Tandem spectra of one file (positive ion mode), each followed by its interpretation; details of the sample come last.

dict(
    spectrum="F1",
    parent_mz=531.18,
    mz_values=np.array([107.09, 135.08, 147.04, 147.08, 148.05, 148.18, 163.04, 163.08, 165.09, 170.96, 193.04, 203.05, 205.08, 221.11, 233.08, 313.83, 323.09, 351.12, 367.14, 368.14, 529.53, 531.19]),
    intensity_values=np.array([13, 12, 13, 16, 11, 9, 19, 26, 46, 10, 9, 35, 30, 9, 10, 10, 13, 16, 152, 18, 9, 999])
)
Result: Tentative composition C25H32NaO11+. Confidence 0.55. Observed at 2.6 min.

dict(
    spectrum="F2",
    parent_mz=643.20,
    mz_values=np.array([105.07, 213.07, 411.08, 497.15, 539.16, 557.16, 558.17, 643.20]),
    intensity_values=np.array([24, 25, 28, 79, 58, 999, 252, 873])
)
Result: [M+Na]+ of C30H36O14; a weak lead is COc1cc(C2Oc3c(OC)cc(C=CC(=O)OCC4OC(OC(C)(C)C(=O)O)C(O)C(O)C4O)cc3C2CO)ccc1O or something close to it. Likely class: 2-arylbenzofuran flavonoids. Confidence 0.56. Observed at 2.7 min.
Candidates for C30H36O14 [M+Na]+, with the chance of each: COc1cc(C2Oc3c(OC)cc(C=CC(=O)OCC4OC(OC(C)(C)C(=O)O)C(O)C(O)C4O)cc3C2CO)ccc1O, p=56%; none of these, p=44%

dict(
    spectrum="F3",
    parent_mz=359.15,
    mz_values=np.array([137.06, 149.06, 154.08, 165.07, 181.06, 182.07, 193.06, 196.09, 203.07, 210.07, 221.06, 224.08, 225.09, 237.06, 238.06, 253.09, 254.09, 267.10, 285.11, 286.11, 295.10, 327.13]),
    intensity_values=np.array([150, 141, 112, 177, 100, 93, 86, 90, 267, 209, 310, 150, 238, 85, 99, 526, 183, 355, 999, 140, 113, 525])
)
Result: C20H23O6+; most likely C20H22O6 as [M+H]+. No structure assigned. Confidence 0.77. Observed at 2.7 min.

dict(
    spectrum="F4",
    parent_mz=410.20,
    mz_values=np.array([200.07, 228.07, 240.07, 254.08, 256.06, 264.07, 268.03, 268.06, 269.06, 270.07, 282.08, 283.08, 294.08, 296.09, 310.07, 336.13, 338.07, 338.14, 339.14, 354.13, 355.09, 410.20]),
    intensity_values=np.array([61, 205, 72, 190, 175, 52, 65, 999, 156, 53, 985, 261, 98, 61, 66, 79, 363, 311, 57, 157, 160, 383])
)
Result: C24H28NO5+; most likely C24H27NO5 as [M+H]+. No structure assigned. Likely class: Quinolines and derivatives. Confidence 0.75. Observed at 3.1 min.
Candidates for C24H27NO5 [M+H]+, with the chance of each: CC(C)=CCc1c2c(c(O)c3c(=O)c4cccc(O)c4n(C)c13)CC(C(C)(C)O)O2, p=14%; none of these, p=86%

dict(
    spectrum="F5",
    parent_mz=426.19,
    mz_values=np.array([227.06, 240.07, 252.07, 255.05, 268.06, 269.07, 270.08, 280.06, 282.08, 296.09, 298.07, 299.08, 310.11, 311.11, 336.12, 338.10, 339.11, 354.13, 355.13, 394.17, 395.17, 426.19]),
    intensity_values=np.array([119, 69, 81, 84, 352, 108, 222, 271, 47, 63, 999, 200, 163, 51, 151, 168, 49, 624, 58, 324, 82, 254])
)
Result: Tentative composition C24H28NO6+. Confidence 0.57. Observed at 3.1 min.

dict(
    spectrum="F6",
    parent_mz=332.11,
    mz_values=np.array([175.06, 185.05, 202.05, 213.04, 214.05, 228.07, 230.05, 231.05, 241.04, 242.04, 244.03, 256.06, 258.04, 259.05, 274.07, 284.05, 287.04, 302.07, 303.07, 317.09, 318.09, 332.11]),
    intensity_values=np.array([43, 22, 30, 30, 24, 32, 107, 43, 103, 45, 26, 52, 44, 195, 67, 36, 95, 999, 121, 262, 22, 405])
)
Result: [M+H]+ of C17H17NO6; a weak lead is Citibrasine, COc1c(OC)c(OC)c2c(c1O)c(=O)c1cccc(O)c1n2C or something close to it. Likely class: Quinolines and derivatives. Confidence 0.51. Observed at 3.3 min.
Candidates for C17H17NO6 [M+H]+, with the chance of each: Citibrasine, COc1c(OC)c(OC)c2c(c1O)c(=O)c1cccc(O)c1n2C, p=18%; none of these, p=82%

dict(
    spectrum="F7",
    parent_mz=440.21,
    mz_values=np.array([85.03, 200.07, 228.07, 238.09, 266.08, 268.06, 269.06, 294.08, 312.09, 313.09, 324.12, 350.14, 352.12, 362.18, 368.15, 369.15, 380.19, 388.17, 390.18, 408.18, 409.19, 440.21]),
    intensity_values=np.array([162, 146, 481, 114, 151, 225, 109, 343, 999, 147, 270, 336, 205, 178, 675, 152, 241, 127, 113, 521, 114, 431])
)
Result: Tentative composition C25H30NO6+. Confidence 0.55. Observed at 3.3 min.

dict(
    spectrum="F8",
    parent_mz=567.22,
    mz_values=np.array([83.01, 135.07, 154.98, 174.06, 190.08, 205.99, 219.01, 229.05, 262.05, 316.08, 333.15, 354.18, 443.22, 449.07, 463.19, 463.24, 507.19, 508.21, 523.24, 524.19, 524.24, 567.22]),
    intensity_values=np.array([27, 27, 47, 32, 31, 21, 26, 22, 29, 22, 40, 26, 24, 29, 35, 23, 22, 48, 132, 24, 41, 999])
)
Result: COC(=O)C=CC12COC(C)(C)C1C(O)C(OC(C)=O)C1(C)C2CCC2(C)C(c3ccoc3)OC(=O)C3OC321; C29H36O10, [M+Na]+. No standard was run. Likely class: Steroids and steroid derivatives. Confidence 1.00. Observed at 3.5 min.
Candidates for C29H36O10 [M+Na]+, with the chance of each: COC(=O)C=CC12COC(C)(C)C1C(O)C(OC(C)=O)C1(C)C2CCC2(C)C(c3ccoc3)OC(=O)C3OC321, p=100%; none of these, p=0%

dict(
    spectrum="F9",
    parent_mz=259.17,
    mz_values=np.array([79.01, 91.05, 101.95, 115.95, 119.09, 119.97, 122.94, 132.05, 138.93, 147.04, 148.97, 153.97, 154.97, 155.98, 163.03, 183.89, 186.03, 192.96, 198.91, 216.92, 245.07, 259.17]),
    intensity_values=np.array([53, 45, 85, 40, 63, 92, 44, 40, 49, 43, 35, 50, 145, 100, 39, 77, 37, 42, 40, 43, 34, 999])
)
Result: Tentative composition C15H24NaO2+. Another ion of the same compound would help confirm this. Observed at 3.5 min.

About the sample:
Acquired on: Maxis II HD Bruker q-TOF
Preparation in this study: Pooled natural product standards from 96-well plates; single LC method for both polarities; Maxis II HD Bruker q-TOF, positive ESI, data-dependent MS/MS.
Run type: standard
Dataset: NIH NPAC ACONN Natural Products 2179 Standards analyzed by untargeted LC-MS/MS in positive ion mode part 2
Keywords: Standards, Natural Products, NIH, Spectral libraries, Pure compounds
